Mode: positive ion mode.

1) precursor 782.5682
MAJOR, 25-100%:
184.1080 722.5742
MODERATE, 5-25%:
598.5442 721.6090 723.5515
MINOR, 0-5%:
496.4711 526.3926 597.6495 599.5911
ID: Tentative composition C44H81NO8P+. A better scan would help confirm this. Observed at 19.3 min.

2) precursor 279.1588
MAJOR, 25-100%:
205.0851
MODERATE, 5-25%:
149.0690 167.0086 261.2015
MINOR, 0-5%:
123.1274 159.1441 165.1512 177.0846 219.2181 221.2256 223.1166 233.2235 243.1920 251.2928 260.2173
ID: Composition C16H23O4+; not identified further. A better scan would help confirm this. Observed at 20.3 min.

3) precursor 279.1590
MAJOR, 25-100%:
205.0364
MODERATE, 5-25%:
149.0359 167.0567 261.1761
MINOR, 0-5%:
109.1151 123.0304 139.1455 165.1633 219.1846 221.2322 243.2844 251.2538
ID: Composition C16H23O4+; not identified further. A better scan would help confirm this. Some main peaks are unassigned, so the spectrum may be mixed. Observed at 20.1 min.

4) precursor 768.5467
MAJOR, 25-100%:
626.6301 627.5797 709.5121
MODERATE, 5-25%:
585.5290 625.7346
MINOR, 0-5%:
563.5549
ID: Tentative composition C41H80NNaO8P+. A better scan would help confirm this. Observed at 19.7 min.

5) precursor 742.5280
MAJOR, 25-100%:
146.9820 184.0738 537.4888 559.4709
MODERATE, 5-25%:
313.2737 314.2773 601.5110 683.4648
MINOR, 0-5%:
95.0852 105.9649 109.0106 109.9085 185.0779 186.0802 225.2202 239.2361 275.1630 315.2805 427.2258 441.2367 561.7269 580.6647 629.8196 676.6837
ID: Losses from the precursor: C2H8NO4P to 601.5110. Tentative composition C41H75NO8P+. The selected precursor is its M+2 isotope peak. Observed at 19.5 min.

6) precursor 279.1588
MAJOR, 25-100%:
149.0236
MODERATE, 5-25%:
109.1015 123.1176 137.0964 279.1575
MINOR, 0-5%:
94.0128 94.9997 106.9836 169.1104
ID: [M+H]+ of C16H22O4; a weak lead is Dibutyl phthalate, CCCCOC(=O)c1ccccc1C(=O)OCCCC or something close to it. Class: Benzene and substituted derivatives. Observed at 20.3 min.
Chance of each structure for C16H22O4 [M+H]+: 51% Dibutyl phthalate, CCCCOC(=O)c1ccccc1C(=O)OCCCC | 7% Diisobutyl phthalate, CC(C)COC(=O)c1ccccc1C(=O)OCC(C)C | 5% MEHP, CCCCC(CC)COC(=O)c1ccccc1C(=O)O | 37% none of these

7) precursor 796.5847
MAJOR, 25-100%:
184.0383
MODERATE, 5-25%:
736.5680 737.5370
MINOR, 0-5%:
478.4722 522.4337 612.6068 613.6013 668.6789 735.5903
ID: Tentative composition C45H83NO8P+. A better scan would help confirm this. Observed at 19.7 min.

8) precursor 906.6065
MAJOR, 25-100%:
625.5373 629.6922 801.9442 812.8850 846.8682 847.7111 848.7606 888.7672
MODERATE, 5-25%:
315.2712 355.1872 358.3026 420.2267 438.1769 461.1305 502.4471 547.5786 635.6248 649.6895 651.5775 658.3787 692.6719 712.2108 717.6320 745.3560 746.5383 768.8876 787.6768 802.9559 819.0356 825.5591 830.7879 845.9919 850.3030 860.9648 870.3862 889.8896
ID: Tentative composition C47H89NO13P+. A better scan would help confirm this. Some main peaks are unassigned, so the spectrum may be mixed. Observed at 18.6 min.

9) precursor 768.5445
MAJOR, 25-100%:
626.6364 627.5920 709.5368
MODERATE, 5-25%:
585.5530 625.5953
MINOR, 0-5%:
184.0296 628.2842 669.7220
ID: Composition C43H77NO8P+; not identified further. The selected precursor is its M+2 isotope peak. Observed at 19.6 min.

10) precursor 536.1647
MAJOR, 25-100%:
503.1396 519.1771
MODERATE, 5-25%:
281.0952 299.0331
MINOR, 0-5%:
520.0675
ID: Likely siloxane background ion. A better scan would help confirm this. Observed at 19.0 min.

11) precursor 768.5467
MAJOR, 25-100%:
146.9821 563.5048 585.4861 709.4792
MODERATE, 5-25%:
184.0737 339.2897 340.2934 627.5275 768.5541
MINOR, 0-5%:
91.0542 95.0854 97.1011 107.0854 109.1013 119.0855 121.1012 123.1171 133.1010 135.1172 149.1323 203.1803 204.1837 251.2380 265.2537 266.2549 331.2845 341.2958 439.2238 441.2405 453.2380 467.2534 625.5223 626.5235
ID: Losses from the precursor: C2H8NO4P to 627.5275. Tentative composition C41H80NNaO8P+. Class: Glycerophospholipids. Observed at 19.7 min.

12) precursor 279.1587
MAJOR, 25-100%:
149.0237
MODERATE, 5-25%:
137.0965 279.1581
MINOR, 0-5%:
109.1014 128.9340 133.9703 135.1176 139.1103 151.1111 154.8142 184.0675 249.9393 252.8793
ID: [M+H]+ of C16H22O4; a weak lead is Dibutyl phthalate, CCCCOC(=O)c1ccccc1C(=O)OCCCC or something close to it. Observed at 20.0 min.
Chance of each structure for C16H22O4 [M+H]+: 50% Dibutyl phthalate, CCCCOC(=O)c1ccccc1C(=O)OCCCC | 7% Diisobutyl phthalate, CC(C)COC(=O)c1ccccc1C(=O)OCC(C)C | 5% MEHP, CCCCC(CC)COC(=O)c1ccccc1C(=O)O | 38% none of these

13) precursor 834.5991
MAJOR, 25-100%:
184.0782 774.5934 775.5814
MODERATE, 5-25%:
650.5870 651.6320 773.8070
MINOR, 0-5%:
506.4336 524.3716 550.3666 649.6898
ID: Composition C48H85NO8P+; not identified further. Some main peaks are unassigned, so the spectrum may be mixed. Observed at 20.5 min.

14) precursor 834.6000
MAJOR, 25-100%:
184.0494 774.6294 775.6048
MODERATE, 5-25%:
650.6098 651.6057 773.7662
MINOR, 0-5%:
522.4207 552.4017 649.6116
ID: A weak lead: PC 40:6, C48H84NO8P, [M+H]+. Observed at 20.1 min.

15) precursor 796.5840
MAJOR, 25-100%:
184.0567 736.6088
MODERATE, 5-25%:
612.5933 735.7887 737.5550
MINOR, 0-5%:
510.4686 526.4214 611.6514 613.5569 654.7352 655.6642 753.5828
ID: Tentative composition C45H83NO8P+. A better scan would help confirm this. Observed at 20.0 min.

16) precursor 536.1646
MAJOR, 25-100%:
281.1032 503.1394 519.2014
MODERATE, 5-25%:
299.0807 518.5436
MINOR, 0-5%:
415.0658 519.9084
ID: Likely siloxane background ion. A better scan would help confirm this. Observed at 18.8 min.

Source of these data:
Species: Homo sapiens
MS platform: LTQ Orbitrap Velos
Preparation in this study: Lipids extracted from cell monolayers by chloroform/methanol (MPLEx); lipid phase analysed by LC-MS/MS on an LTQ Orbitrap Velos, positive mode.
Sample metadata: treatment: mock infection (no virus); time: 48 h; method: lipidomics LC-MS/MS positive mode, LTQ Orbitrap Velos; material: hepatocarcinoma cell line cells; extract: chloroform/methanol lipid phase (MPLEx)
Study: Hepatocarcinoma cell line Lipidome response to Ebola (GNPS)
Keywords: omics, lipidomics, Ebola
Repository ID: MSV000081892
